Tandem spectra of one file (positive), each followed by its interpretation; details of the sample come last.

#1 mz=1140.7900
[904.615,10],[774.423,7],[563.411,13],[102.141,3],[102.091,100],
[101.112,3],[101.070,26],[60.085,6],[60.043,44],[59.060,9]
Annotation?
By mass alone: 101.070 C4H9N2O+, 60.043 C2H6NO+, 59.060 C2H7N2+. Observed at 7.3 min.

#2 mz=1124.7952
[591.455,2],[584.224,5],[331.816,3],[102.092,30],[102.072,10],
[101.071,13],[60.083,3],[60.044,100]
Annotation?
By mass alone: 102.092 C5H12NO+, 101.071 C4H9N2O+, 60.044 C2H6NO+. Observed at 7.4 min.

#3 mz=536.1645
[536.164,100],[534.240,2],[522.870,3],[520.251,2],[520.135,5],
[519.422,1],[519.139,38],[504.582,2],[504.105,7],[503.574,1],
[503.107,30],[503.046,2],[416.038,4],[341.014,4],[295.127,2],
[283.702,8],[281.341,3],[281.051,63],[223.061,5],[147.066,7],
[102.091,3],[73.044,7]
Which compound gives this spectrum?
Likely siloxane background ion. Observed at 7.7 min.

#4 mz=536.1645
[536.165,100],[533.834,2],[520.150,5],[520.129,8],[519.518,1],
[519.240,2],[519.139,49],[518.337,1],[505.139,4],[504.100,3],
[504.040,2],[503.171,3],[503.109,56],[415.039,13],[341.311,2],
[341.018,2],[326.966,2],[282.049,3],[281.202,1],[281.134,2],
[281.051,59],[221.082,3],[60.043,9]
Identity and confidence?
Likely siloxane background ion. Observed at 7.8 min.

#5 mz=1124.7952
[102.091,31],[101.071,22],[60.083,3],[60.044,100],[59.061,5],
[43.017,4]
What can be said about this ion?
By mass alone: 101.071 C4H9N2O+, 60.044 C2H6NO+, 59.061 C2H7N2+. Observed at 7.4 min.

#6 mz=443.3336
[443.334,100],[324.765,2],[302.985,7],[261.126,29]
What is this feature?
Ion formula probably C23H48NaO6+. A better scan would help confirm this. Observed at 7.9 min.

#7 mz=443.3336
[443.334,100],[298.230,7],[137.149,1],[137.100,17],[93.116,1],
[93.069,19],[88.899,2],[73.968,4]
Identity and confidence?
Ion formula probably C23H48NaO6+. A better scan would help confirm this. Observed at 7.9 min.

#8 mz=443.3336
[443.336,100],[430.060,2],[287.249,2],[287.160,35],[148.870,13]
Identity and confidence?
Ion formula probably C23H48NaO6+. A better scan would help confirm this. Observed at 7.8 min.

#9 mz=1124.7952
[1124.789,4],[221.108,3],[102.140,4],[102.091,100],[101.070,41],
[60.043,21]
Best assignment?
By mass alone: 101.070 C4H9N2O+, 60.043 C2H6NO+. Observed at 7.4 min.

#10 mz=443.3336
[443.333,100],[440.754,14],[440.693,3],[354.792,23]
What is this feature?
Ion formula probably C23H48NaO6+. A better scan would help confirm this. Observed at 8.1 min.

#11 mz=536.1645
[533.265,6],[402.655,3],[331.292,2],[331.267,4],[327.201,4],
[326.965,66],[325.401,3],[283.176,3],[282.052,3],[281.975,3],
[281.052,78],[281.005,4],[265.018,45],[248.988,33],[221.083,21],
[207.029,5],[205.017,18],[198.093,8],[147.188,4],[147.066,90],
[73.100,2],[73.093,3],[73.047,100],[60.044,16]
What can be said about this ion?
Likely siloxane background ion. Observed at 7.8 min.

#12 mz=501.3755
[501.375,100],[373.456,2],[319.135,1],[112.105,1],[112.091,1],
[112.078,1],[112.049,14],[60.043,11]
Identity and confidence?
[M+Na]+ of C26H54O7; a weak lead is 3,6,9,12,15,18-Hexaoxadotriacontan-1-ol, CCCCCCCCCCCCCCOCCOCCOCCOCCOCCOCCO or something close to it. A better scan would help confirm this. Observed at 8.2 min.
Chance of each structure for C26H54O7 [M+Na]+: 3,6,9,12,15,18-Hexaoxadotriacontan-1-ol, CCCCCCCCCCCCCCOCCOCCOCCOCCOCCOCCO 0.64 | not listed 0.36

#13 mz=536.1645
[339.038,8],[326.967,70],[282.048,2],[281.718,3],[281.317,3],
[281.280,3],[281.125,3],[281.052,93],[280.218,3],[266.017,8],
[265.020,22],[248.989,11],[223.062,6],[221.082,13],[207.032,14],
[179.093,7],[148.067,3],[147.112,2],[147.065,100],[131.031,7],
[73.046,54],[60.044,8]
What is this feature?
Likely siloxane background ion. Observed at 7.7 min.

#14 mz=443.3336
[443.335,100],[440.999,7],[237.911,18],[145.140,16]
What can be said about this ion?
Ion formula probably C23H48NaO6+. A better scan would help confirm this. Observed at 7.5 min.

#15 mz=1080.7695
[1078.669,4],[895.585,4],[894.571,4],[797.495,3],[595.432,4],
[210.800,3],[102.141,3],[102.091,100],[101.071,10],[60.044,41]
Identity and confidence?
By mass alone: 101.071 C4H9N2O+, 60.044 C2H6NO+. Observed at 8.3 min.

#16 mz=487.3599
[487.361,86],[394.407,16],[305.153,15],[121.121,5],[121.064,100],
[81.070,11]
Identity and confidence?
Likely formula C25H52O7 ([M+Na]+, ion C25H52NaO7+). A better scan would help confirm this. Observed at 7.3 min.
Fragment ions: m/z 487.361 C25H52NaO7+ (precursor) | m/z 121.064 C8H9O+ | m/z 81.070 C6H9+
Chance of each structure for C25H52O7 [M+Na]+: CCCCCCCCCCCCCOCCOCCOCCOCCOCCOCCO 0.35 | CC(C)CCCCCCCCCCOCCOCCOCCOCCOCCOCCO 0.05 | not listed 0.60

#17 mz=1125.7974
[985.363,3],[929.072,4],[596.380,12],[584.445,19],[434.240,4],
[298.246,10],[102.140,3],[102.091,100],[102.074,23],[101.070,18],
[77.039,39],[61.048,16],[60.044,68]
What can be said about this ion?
By mass alone: 101.070 C4H9N2O+, 77.039 C6H5+, 60.044 C2H6NO+. Observed at 7.4 min.

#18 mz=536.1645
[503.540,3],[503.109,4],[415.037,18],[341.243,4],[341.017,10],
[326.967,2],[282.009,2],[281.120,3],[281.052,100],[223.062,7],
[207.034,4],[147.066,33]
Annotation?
Likely siloxane background ion. Observed at 7.7 min.

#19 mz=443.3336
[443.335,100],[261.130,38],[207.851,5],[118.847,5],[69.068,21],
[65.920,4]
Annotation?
Ion formula probably C23H48NaO6+. A better scan would help confirm this. Observed at 8.0 min.
Fragment ions: m/z 443.335 C23H48NaO6+ (precursor) | m/z 261.130 C10H22NaO6+
Chance of each structure for C23H48O6 [M+Na]+: 2-[2-[2-[2-(2-tridecoxyethoxy)ethoxy]ethoxy]ethoxy]ethanol, CCCCCCCCCCCCCOCCOCCOCCOCCOCCO 0.14 | CCCCCCCCC(CCCC)OCCOCCOCCOCCOCCO 0.07 | CCCCCCCC(CCCCC)OCCOCCOCCOCCOCCO 0.05 | CC(C)CCCCCCCCCCOCCOCCOCCOCCOCCO 0.04 | CCCCCCCCCC(CCC)OCCOCCOCCOCCOCCO 0.03 | not listed 0.67

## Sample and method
Organism: Thapsia garganica
Preparation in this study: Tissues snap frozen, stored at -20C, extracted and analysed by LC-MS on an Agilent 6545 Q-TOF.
Project: Thapsia Chemical Defense
Repository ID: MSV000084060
